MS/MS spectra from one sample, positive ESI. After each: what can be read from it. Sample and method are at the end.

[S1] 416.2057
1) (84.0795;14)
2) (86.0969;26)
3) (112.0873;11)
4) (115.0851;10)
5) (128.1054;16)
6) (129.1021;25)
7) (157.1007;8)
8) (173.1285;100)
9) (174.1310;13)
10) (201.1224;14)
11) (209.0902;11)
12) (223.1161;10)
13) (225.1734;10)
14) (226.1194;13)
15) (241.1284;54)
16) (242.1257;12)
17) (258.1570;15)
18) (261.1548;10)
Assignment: Low-mass fragments fit 173.1285 C8H17N2O2+, 157.1007 C12H13+, 129.1021 C6H13N2O+, 86.0969 C5H12N+. Possible markers: 86.0969 (leucine or isoleucine immonium). No formula scored well. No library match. tR 0.5 min.

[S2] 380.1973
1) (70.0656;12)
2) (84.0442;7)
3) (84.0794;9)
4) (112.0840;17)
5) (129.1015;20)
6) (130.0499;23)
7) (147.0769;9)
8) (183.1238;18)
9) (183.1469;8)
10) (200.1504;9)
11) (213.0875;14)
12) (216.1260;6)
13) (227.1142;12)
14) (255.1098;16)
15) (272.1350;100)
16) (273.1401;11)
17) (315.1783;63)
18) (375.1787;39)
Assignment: Low-mass fragments fit 130.0499 C5H8NO3+, 84.0442 C4H6NO+, 70.0656 C4H8N+. No formula scored well. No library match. tR 2.8 min.

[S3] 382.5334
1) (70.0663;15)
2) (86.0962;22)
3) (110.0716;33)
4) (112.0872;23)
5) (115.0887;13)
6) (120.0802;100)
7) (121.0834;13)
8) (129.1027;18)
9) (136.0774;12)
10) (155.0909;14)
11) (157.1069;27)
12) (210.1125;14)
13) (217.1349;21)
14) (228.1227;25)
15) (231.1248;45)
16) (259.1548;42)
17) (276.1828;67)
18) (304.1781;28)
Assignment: Low-mass fragments fit 129.1027 C6H13N2O+, 120.0802 C8H10N+, 86.0962 C5H12N+. Possible markers: 120.0802 (phenylalanine immonium), 86.0962 (leucine or isoleucine immonium). No formula scored well. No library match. tR 3.5 min.

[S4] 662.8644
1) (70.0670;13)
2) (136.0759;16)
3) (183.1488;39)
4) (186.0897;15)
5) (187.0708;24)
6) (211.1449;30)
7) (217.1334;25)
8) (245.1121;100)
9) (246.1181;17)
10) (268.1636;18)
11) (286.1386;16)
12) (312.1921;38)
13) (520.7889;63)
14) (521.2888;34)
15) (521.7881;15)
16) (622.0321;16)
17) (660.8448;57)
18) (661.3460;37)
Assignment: Low-mass fragments fit 136.0759 C8H10NO+. Possible markers: 136.0759 (tyrosine immonium). No formula scored well. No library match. tR 3.7 min.

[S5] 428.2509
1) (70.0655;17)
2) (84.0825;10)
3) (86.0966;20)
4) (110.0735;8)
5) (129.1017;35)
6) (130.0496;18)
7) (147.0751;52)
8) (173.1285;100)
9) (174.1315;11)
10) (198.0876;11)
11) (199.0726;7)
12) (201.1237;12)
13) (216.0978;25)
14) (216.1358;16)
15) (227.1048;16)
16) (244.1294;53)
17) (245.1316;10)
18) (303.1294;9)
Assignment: Tentative composition C19H34N5O6+. This spectrum alone may not be enough to confirm it. tR 3.7 min.
Peak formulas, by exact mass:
70.0655 C4H8N+
86.0966 C5H12N+
129.1017 C6H13N2O+
130.0496 C5H8NO3+
173.1285 C8H17N2O2+
198.0876 C8H12N3O3+
201.1237 C9H17N2O3+
216.0978 C8H14N3O4+
227.1048 C13H13N3O+•
244.1294 C10H18N3O4+
303.1294 C11H19N4O6+

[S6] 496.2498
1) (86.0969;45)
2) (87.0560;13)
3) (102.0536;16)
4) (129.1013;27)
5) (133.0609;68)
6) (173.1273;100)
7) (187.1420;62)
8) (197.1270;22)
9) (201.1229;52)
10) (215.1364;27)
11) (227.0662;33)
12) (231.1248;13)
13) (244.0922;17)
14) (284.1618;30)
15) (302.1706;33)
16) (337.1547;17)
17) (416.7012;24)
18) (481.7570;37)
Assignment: Low-mass fragments fit 86.0969 C5H12N+. Possible markers: 86.0969 (leucine or isoleucine immonium). No formula scored well. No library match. tR 3.7 min.

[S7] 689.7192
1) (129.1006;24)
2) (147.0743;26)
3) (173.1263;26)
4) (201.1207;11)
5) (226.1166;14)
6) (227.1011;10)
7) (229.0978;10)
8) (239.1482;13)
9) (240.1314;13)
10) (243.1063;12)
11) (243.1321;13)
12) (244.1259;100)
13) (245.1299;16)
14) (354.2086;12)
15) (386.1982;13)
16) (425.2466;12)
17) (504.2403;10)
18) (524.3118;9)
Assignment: No formula scored well. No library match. tR 3.8 min.

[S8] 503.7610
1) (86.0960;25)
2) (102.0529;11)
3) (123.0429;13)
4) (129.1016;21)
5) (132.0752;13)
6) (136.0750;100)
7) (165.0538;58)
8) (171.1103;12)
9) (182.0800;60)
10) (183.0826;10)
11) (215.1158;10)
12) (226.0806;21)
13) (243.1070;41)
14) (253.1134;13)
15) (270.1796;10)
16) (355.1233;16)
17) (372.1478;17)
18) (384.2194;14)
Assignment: Low-mass fragments fit 86.0960 C5H12N+. Possible markers: 86.0960 (leucine or isoleucine immonium). No formula scored well. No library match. tR 3.8 min.

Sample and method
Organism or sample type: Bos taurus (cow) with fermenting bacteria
Mass spectrometer: maXis
This injection: method: C18 reverse phase, positive ESI, maXis Impact; extract: ethanol-water (19:1); material: yogurt; brand: Sun Valley Dairy
Data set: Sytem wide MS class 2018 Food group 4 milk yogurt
